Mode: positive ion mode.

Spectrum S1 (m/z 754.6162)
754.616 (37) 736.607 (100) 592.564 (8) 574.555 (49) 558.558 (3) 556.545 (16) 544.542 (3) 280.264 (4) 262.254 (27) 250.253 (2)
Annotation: A weak lead: HexCer 38:2;O2, C44H83NO8, [M+H]+. (p = 0.65). RT = 415 s.
Peaks: 754.616: C44H84NO8+ (precursor) | 736.607: C44H82NO7+ loss of H2O | 592.564: C38H74NO3+ | 574.555: C38H72NO2+ | 556.545: C38H70NO+ | 262.254: C18H32N+

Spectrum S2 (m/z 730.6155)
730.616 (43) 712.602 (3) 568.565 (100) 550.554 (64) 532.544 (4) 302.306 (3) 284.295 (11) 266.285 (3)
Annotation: Likely the lipid HexCer 36:0;O2 (C42H83NO8, [M+H]+). (p = 0.81). RT = 420 s.
Peaks: 730.616: C42H84NO8+ (precursor) | 568.565: C36H74NO3+ | 550.554: C36H72NO2+ | 532.544: C36H70NO+ | 284.295: C18H38NO+

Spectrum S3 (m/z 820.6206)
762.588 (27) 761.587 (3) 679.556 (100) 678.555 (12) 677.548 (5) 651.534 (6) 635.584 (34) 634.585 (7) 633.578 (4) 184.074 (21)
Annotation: Likely the lipid PC O-40:6 (C48H86NO7P, [M+H]+). A better scan would help confirm this. (p = 0.77). RT = 413 s.
Peaks: 762.588: C46H83O6P+• | 184.074: C5H15NO4P+

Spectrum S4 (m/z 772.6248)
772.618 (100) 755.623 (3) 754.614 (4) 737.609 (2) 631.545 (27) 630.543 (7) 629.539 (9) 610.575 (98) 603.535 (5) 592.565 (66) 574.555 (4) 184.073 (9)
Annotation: Neutral losses: C6H10O5 to 610.575, C6H12O6 to 592.565. RT = 417 s

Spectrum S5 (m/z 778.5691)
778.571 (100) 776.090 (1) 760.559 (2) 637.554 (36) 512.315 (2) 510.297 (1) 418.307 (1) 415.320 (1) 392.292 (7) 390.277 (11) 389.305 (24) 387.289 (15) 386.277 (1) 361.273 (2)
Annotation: Composition C45H81NO7P+; not identified further. Likely class: Glycerophospholipids. (p = 0.99). RT = 436 s.
Peaks: 778.571: C45H81NO7P+ (precursor) | 512.315: C27H47NO6P+ | 390.277: C20H41NO4P+ | 389.305: C25H41O3+ | 387.289: C25H39O3+ | 361.273: C23H37O3+

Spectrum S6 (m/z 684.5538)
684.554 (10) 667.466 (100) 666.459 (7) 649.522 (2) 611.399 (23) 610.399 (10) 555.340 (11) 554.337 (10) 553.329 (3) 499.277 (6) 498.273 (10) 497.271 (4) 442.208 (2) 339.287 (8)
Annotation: Best ion formula, uncertain: C43H74NO5+. Much of the strong signal is not assigned to this ion. RT = 453 s

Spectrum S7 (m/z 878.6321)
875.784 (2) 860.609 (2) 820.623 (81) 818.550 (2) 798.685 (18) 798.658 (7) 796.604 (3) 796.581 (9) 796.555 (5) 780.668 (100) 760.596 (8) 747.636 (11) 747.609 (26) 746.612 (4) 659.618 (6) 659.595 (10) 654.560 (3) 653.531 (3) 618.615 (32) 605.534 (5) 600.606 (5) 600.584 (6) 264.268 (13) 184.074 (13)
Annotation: Ion C47H92NO11S+, likely [M+H]+ of C47H91NO11S; structure open. Likely class: Sphingolipids. A better scan would help confirm this. (p = 0.90). RT = 423 s.
Peaks: 798.685: C47H92NO8+ loss of SO3 | 796.581: C45H82NO8S+ loss of C2H10O3 | 780.668: C47H90NO7+ loss of H2O4S | 747.636: C43H87O9+ | 747.609: C46H83O7+ | 659.595: C43H79O4+ | 600.606: C41H78NO+ | 264.268: C18H34N+ | 184.074: C9H12O4+•

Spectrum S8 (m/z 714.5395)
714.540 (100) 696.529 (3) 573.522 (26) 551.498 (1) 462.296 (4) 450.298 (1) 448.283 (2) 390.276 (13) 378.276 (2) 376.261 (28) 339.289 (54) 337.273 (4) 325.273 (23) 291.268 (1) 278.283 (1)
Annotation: Best ion formula, uncertain: C40H77NO7P+. RT = 419 s.
Peaks: 714.540: C40H77NO7P+ (precursor) | 696.529: C40H75NO6P+ loss of H2O | 573.522: C38H69O3+ | 462.296: C23H45NO6P+ | 390.276: C20H41NO4P+ | 376.261: C19H39NO4P+ | 339.289: C21H39O3+ | 337.273: C21H37O3+ | 325.273: C20H37O3+

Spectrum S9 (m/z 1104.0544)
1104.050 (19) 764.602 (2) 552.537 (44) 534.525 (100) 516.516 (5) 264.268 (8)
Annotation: Best ion formula, uncertain: C70H139N2O6+. A better scan would help confirm this. Much of the strong signal is not assigned to this ion. RT = 431 s

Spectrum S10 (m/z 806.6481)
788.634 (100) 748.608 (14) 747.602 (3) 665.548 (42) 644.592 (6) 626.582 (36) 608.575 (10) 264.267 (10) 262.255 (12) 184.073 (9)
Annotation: Composition C48H88NO8+; not identified further. RT = 428 s

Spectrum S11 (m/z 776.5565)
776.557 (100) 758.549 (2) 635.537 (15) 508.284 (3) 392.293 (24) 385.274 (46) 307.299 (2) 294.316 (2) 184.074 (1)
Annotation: A weak lead: PE O-40:7, C45H78NO7P, [M+H]+. (p = 0.51). RT = 433 s.
Peaks: 776.557: C45H79NO7P+ (precursor) | 758.549: C45H77NO6P+ loss of H2O | 508.284: C27H43NO6P+ | 307.299: C21H39O+ | 294.316: C20H40N+

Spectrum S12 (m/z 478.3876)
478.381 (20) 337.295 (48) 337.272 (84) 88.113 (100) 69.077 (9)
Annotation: Best ion formula, uncertain: C29H52NO4+. Likely class: Steroids and steroid derivatives. (p = 0.70). RT = 445 s.
Peaks: 337.272: C21H37O3+ | 88.113: C5H14N+

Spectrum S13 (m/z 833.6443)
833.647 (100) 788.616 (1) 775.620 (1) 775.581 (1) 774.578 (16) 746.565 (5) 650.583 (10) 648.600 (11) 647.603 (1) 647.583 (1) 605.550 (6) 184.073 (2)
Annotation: Ion C47H91N2NaO6P+, likely [M+Na]+ of C47H91N2O6P; structure open. (p = 0.86). RT = 441 s.
Peaks: 833.647: C47H91N2NaO6P+ (precursor) | 774.578: C44H82NNaO6P+ loss of C3H9N | 746.565: C43H80NaO6P+•

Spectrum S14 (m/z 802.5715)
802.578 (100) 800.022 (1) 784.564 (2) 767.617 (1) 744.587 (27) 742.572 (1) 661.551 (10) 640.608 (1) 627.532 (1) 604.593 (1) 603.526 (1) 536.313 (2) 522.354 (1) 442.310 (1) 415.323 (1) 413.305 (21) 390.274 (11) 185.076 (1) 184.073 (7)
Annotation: Composition C47H81NO7P+; not identified further. RT = 423 s

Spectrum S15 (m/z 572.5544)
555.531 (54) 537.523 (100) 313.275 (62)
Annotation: Best ion formula, uncertain: C35H74NO4+. RT = 448 s.
Peaks: 555.531: C35H71O4+ loss of NH3 | 537.523: C35H69O3+ loss of H2O + NH3 | 313.275: C19H37O3+

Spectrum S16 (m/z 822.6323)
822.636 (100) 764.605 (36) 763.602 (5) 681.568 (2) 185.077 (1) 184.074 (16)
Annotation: Likely the lipid PC O-40:5 (C48H88NO7P, [M+H]+). (p = 0.77). RT = 431 s.
Peaks: 822.636: C48H89NO7P+ (precursor) | 764.605: C46H85O6P+• | 763.602: C46H84O6P+ loss of C2H5NO | 184.074: C5H15NO4P+

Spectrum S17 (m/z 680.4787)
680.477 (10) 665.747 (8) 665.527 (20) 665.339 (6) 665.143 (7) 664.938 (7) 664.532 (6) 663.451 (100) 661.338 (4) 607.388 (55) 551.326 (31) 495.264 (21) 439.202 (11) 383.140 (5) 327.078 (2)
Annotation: [M+NH4]+ of C42H63O4P; best candidate, uncertain: Tris(2,4-di-tert-butylphenyl)phosphate, CC(C)(C)c1ccc(OP(=O)(Oc2ccc(C(C)(C)C)cc2C(C)(C)C)Oc2ccc(C(C)(C)C)cc2C(C)(C)C)c(C(C)(C)C)c1. Likely class: Organic phosphoric acids and derivatives. (p = 0.59). RT = 453 s.
Peaks: 680.477: C42H67NO4P+ (precursor) | 663.451: C42H64O4P+ loss of NH3 | 607.388: C38H56O4P+ loss of C4H11N | 551.326: C34H48O4P+ | 495.264: C30H40O4P+ | 439.202: C26H32O4P+ | 383.140: C22H24O4P+
Candidates for C42H63O4P [M+NH4]+, with the chance of each: Tris(2,4-di-tert-butylphenyl)phosphate, CC(C)(C)c1ccc(OP(=O)(Oc2ccc(C(C)(C)C)cc2C(C)(C)C)Oc2ccc(C(C)(C)C)cc2C(C)(C)C)c(C(C)(C)C)c1 59% | tris(3,5-ditert-butylphenyl) phosphate, CC(C)(C)c1cc(OP(=O)(Oc2cc(C(C)(C)C)cc(C(C)(C)C)c2)Oc2cc(C(C)(C)C)cc(C(C)(C)C)c2)cc(C(C)(C)C)c1 4% | none of these 37%

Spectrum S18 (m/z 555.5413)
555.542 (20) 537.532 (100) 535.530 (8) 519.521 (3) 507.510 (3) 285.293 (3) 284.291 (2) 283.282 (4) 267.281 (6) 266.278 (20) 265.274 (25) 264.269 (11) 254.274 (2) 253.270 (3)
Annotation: Formula candidates: C34H71N2O3+ (43% of fragment height). If right, neutral C34H70N2O3, [M+H]+. If C34H71N2O3+: fragment formulas: 537.532 C34H69N2O2+, 264.269 C18H34N+. Neutral losses: H2O to 537.532. RT = 429 s

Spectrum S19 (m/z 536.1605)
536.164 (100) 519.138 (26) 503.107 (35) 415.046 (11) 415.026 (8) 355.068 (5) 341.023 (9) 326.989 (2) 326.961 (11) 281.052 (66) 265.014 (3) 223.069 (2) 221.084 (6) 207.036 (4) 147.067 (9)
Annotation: Reads as siloxane background ion. (p = 0.95). RT = 414 s

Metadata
Source: Mus musculus
Sample: material: dorsal root ganglia; strain: C57BL/6; treatment: high-fat diet plus streptozotocin; time: 24 weeks of age
Study: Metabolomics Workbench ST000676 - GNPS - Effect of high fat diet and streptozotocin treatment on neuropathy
